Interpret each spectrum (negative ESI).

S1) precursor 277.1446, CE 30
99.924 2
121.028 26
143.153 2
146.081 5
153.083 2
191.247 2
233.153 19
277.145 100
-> C16H21O4-; most likely C16H22O4 as [M-H]-. No structure assigned. This scan alone may not settle the call. RT = 11.7 min.
Candidates for C16H22O4 [M-H]-, with the chance of each: Mono(2-ethylhexyl) terephthalate, CCCCC(CC)COC(=O)c1ccc(C(=O)O)cc1 (6%); 3-(2-ethylhexoxycarbonyl)benzoic acid, CCCCC(CC)COC(=O)c1cccc(C(=O)O)c1 (4%); not listed (90%)
Assigned peaks: 121.028 C7H5O2-; 233.153 C15H21O2- (CO2 lost); 277.145 precursor

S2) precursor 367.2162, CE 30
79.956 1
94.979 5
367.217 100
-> Tentative composition C17H35O6S-. RT = 11.6 min.
Candidates for C17H36O6S [M-H]-, with the chance of each: 3-(2-dodecoxyethoxy)-2-hydroxypropane-1-sulfonic acid, CCCCCCCCCCCCOCCOCC(O)CS(=O)(=O)O (18%); CCCCCCCCCCCCC(O)COCC(O)CS(=O)(=O)O (in silico) (4%); not listed (78%)
Assigned peaks: 94.979 CH3O3S-; 367.217 precursor

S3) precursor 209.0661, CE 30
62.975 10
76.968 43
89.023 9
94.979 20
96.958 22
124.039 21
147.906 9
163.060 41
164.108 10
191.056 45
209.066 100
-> Tentative composition C7H13O7-. Another ion of the same compound would help confirm this. RT = 11.6 min

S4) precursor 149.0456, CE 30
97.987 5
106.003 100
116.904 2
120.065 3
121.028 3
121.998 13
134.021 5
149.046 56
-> The ion is C5H9O5-. Another ion of the same compound would help confirm this. Some main peaks are unassigned, so the spectrum may be mixed. RT = 11.6 min

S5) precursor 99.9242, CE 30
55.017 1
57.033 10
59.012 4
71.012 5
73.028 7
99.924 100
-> No confident match or formula. RT = 11.6 min

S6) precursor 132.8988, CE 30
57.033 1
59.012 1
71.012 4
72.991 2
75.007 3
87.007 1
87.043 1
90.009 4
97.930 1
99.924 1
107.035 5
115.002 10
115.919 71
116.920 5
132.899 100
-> Not annotated. The spectrum may be mixed. RT = 11.6 min

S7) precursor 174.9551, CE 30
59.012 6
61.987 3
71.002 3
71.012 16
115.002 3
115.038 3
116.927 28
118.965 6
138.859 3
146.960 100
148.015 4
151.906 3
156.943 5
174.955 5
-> Reads as inorganic or metal-containing ion. RT = 11.6 min

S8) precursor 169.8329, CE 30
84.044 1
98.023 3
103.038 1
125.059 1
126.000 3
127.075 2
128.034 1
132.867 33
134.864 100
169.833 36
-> Reads as inorganic or metal-containing ion. RT = 11.6 min

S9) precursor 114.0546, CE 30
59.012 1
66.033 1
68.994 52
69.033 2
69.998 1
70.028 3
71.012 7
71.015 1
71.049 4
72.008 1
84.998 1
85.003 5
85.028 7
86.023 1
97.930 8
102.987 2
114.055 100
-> C5H8NO2-; most likely C5H9NO2 as [M-H]-. No structure assigned. RT = 11.6 min

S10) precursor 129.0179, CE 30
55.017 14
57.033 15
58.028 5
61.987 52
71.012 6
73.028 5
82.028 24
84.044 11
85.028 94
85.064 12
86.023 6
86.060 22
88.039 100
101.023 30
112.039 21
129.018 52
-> Tentative composition C5H5O4-. May be an in-source fragment. The spectrum may be mixed. RT = 11.6 min

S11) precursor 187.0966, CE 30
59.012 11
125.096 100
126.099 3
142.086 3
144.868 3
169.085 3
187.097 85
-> C9H15O4-; most likely C9H16O4 as [M-H]-. No structure assigned. This scan alone may not settle the call. RT = 11.7 min.
Candidates for C9H16O4 [M-H]-, with the chance of each: Azelaic acid, O=C(O)CCCCCCCC(=O)O (14%); not listed (86%)
Assigned peaks: 59.012 C2H3O2-; 125.096 C8H13O- (CH2O3 lost); 187.097 precursor

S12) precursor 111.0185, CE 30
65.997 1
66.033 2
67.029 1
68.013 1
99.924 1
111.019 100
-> C4H3N2O2-; most likely C4H4N2O2 as [M-H]-. No structure assigned. RT = 11.7 min

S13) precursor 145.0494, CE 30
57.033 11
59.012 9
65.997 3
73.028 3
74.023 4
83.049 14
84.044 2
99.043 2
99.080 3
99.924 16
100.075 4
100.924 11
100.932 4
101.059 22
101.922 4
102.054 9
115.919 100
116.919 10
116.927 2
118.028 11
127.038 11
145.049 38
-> Tentative composition C6H9O4-. RT = 11.6 min

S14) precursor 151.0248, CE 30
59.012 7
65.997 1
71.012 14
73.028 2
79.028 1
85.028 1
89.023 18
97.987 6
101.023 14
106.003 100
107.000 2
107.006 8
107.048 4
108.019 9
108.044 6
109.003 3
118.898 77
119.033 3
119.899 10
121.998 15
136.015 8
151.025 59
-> Neutral losses: CH3NO to 106.003. By mass alone: 89.023 C3H5O3-, 71.012 C3H3O2-, 59.012 C2H3O2-. The spectrum may be mixed. RT = 11.6 min

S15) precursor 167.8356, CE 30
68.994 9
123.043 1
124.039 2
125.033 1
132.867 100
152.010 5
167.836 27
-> Reads as inorganic or metal-containing ion. RT = 11.7 min

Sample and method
Source: Mus musculus
Instrument: Thermo Q Exactive Orbitrap
Study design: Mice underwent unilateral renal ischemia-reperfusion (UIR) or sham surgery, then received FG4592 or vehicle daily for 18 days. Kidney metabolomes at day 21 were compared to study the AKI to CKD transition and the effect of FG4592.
Strain: C57BL/6
Method: negative mode
Time: day 21 after surgery
Treatment: unilateral ischemia-reperfusion (UIR)
Material: kidney
Project: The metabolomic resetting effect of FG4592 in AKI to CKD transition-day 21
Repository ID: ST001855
